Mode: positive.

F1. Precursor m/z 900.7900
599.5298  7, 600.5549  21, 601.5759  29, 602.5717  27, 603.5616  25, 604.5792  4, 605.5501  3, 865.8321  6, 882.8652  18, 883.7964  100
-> Best ion formula, uncertain: C57H104NO6+. The selected precursor is its M+2 isotope peak. RT = 27.4 min

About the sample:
Source: Homo sapiens
Instrument: LTQ Velos ETD
Method: LC-MS/MS lipidomics positive mode
Clinical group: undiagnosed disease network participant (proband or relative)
Material: blood plasma
Data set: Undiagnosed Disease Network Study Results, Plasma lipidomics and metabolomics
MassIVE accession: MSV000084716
